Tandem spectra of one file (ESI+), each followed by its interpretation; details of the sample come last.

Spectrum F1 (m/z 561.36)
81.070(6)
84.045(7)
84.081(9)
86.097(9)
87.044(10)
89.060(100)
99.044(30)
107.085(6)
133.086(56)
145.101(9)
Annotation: Small ions: 133.086 C6H13O3+, 107.085 C8H11+, 99.044 C5H7O2+, 89.060 C4H9O2+, 87.044 C4H7O2+, 86.097 C5H12N+, 84.081 C5H10N+, 84.045 C4H6NO+, 81.070 C6H9+. Possible markers: 133.086 (polyethylene glycol unit), 89.060 (polyethylene glycol unit). tR 6.5 min.

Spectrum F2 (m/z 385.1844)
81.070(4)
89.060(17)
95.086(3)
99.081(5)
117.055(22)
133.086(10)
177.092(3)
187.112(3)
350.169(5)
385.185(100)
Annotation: Small ions: 133.086 C6H13O3+, 117.055 C5H9O3+, 99.081 C6H11O+, 95.086 C7H11+, 89.060 C4H9O2+, 81.070 C6H9+. Possible markers: 133.086 (polyethylene glycol unit), 89.060 (polyethylene glycol unit). tR 6.5 min.

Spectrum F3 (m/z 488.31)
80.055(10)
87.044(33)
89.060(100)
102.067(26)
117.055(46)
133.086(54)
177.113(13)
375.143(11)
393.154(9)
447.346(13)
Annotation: Small ions: 133.086 C6H13O3+, 117.055 C5H9O3+, 89.060 C4H9O2+, 87.044 C4H7O2+. Possible markers: 133.086 (polyethylene glycol unit), 89.060 (polyethylene glycol unit). tR 6.6 min.

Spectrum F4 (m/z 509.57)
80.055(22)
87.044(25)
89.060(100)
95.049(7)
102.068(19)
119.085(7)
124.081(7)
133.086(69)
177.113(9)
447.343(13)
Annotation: Small ions: 133.086 C6H13O3+, 119.085 C9H11+, 95.049 C6H7O+, 89.060 C4H9O2+, 87.044 C4H7O2+. Possible markers: 133.086 (polyethylene glycol unit), 89.060 (polyethylene glycol unit). tR 6.7 min.

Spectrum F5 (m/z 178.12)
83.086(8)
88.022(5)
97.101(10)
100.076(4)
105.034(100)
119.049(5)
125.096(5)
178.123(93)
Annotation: Small ions: 97.101 C7H13+, 83.086 C6H11+. tR 6.7 min.

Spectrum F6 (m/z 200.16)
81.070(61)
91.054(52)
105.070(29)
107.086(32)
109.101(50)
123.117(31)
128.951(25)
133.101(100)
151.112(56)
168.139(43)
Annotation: Unknown. tR 6.7 min.

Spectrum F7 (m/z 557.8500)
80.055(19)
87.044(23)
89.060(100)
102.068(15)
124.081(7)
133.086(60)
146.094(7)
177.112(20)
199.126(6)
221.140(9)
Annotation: Small ions: 133.086 C6H13O3+, 89.060 C4H9O2+, 87.044 C4H7O2+. Possible markers: 133.086 (polyethylene glycol unit), 89.060 (polyethylene glycol unit). tR 6.8 min.

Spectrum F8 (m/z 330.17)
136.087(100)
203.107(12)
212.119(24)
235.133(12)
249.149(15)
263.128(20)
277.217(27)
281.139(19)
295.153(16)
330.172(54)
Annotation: Small ions: 136.087 C7H10N3+. tR 7.0 min.

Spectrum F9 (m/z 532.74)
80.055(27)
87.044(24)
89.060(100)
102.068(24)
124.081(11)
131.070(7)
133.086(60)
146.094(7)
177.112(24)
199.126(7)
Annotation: Small ions: 133.086 C6H13O3+, 131.070 C6H11O3+, 89.060 C4H9O2+, 87.044 C4H7O2+. Possible markers: 133.086 (polyethylene glycol unit), 89.060 (polyethylene glycol unit). tR 7.1 min.

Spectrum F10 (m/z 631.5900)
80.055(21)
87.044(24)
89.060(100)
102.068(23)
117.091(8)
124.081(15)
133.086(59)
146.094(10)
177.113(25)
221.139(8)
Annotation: Small ions: 133.086 C6H13O3+, 117.091 C6H13O2+, 89.060 C4H9O2+, 87.044 C4H7O2+. Possible markers: 133.086 (polyethylene glycol unit), 89.060 (polyethylene glycol unit). tR 7.3 min.

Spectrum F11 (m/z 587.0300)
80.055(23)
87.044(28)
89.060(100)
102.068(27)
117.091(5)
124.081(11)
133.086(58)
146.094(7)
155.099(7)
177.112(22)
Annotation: Small ions: 133.086 C6H13O3+, 117.091 C6H13O2+, 89.060 C4H9O2+, 87.044 C4H7O2+. Possible markers: 133.086 (polyethylene glycol unit), 89.060 (polyethylene glycol unit). tR 7.4 min.

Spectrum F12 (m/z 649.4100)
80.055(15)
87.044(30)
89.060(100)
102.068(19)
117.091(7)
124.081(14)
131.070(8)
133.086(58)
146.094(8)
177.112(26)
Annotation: Small ions: 133.086 C6H13O3+, 131.070 C6H11O3+, 117.091 C6H13O2+, 89.060 C4H9O2+, 87.044 C4H7O2+. Possible markers: 133.086 (polyethylene glycol unit), 89.060 (polyethylene glycol unit). tR 7.5 min.

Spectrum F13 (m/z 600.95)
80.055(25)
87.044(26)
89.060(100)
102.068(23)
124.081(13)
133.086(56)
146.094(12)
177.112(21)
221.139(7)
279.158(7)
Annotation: Small ions: 133.086 C6H13O3+, 89.060 C4H9O2+, 87.044 C4H7O2+. Possible markers: 133.086 (polyethylene glycol unit), 89.060 (polyethylene glycol unit). tR 7.6 min.

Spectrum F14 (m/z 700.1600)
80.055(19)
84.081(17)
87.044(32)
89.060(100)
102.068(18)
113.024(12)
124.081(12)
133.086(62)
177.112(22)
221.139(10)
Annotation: Small ions: 133.086 C6H13O3+, 113.024 C5H5O3+, 89.060 C4H9O2+, 87.044 C4H7O2+, 84.081 C5H10N+. Possible markers: 133.086 (polyethylene glycol unit), 89.060 (polyethylene glycol unit), 84.081 (lysine or pipecolate immonium). tR 7.8 min.

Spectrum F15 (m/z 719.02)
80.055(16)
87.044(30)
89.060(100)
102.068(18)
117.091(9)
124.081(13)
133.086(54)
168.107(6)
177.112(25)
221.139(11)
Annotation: Small ions: 133.086 C6H13O3+, 117.091 C6H13O2+, 89.060 C4H9O2+, 87.044 C4H7O2+. Possible markers: 133.086 (polyethylene glycol unit), 89.060 (polyethylene glycol unit). tR 7.8 min.

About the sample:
Source given for the study: environmental samples
Instrument: Q Exactive
Preparation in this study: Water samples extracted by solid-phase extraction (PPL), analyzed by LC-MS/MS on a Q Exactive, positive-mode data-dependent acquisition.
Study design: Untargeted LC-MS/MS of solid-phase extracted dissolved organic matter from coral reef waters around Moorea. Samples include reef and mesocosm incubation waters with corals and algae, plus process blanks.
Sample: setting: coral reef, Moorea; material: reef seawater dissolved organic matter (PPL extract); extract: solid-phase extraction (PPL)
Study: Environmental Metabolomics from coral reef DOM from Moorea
